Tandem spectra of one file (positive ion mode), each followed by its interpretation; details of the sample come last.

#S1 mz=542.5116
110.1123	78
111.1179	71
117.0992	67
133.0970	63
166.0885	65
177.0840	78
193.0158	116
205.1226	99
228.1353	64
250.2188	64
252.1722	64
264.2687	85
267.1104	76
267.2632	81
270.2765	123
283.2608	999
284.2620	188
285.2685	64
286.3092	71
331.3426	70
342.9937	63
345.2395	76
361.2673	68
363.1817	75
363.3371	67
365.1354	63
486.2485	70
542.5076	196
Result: Tentative composition C33H68NO4+. Retention 9.5 min.
Peaks:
m/z 264.2687 C18H34N+
m/z 270.2765 C17H36NO+
m/z 283.2608 C18H35O2+
m/z 286.3092 C18H40NO+
m/z 542.5076 C33H68NO4+ (precursor)
Chance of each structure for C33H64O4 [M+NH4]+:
3-pentadecanoyloxyoctadecanoic acid, CCCCCCCCCCCCCCCC(CC(=O)O)OC(=O)CCCCCCCCCCCCCC, p=0.05
4-pentadecanoyloxyoctadecanoic acid, CCCCCCCCCCCCCCC(=O)OC(CCCCCCCCCCCCCC)CCC(=O)O, p=0.05
not listed, p=0.90

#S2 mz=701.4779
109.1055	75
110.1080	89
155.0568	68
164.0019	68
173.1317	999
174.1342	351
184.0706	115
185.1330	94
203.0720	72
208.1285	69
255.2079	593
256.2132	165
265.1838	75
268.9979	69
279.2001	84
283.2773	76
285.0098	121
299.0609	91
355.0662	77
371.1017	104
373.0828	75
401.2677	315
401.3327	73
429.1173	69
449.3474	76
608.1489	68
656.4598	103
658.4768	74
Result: Losses from the precursor: CH3NO to 656.4598. Low-mass fragments fit 173.1317 C13H17+. Retention 9.6 min.

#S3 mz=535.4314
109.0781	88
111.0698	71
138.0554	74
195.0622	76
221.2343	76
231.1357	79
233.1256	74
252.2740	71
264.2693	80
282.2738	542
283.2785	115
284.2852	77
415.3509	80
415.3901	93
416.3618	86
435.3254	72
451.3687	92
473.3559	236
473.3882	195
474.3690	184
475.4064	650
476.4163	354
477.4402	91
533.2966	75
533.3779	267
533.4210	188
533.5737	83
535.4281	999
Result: Low-mass fragments fit 138.0554 C7H8NO2+. Retention 9.7 min.

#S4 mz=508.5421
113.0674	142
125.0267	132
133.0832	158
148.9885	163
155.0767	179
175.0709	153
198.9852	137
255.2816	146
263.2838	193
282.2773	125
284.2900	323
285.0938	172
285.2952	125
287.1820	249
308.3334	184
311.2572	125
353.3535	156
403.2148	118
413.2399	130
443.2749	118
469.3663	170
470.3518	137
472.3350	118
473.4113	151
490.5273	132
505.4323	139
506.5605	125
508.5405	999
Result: Tentative composition C34H70NO+. Some main peaks are unassigned, so the spectrum may be mixed. Retention 10.4 min.

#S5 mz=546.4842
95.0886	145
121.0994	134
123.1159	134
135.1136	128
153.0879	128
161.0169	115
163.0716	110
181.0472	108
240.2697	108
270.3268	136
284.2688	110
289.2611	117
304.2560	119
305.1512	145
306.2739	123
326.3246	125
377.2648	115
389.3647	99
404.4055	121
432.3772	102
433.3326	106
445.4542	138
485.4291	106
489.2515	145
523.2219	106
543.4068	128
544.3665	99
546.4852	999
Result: Tentative composition C33H65NNaO3+. Another ion of the same compound would help confirm this. Retention 10.8 min.

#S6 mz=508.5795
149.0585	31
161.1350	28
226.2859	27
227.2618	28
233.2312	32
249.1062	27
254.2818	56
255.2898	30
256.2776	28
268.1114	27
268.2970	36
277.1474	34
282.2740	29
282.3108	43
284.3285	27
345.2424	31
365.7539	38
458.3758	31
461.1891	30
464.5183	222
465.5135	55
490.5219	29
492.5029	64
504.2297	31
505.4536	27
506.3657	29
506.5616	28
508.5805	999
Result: Tentative composition C35H74N+. Retention 11.5 min.

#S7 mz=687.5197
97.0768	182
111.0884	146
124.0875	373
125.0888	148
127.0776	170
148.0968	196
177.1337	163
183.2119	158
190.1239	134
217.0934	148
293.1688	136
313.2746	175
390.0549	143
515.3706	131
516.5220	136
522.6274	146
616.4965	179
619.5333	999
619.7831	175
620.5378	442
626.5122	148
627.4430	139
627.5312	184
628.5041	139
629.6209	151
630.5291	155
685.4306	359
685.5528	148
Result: Low-mass fragments fit 148.0968 C6H14NO3+, 97.0768 C5H9N2+. Retention 12.4 min.

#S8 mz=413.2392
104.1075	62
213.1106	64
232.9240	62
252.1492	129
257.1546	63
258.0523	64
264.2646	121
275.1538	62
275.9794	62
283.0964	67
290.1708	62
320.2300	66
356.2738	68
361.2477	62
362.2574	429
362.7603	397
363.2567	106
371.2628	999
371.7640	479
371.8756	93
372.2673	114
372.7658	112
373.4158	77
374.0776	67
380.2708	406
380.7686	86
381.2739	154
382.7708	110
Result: Low-mass fragments fit 104.1075 C5H14NO+. Retention 13.3 min.

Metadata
Organism or sample type: Homo sapiens
Mass spectrometer: maXis
This injection: material: cystic fibrosis sputum; clinical group: cystic fibrosis; treatment: culture in medium at set pH; dose: pH 5.5
Data set: WinCF pH Experiment Dec 2015
Repository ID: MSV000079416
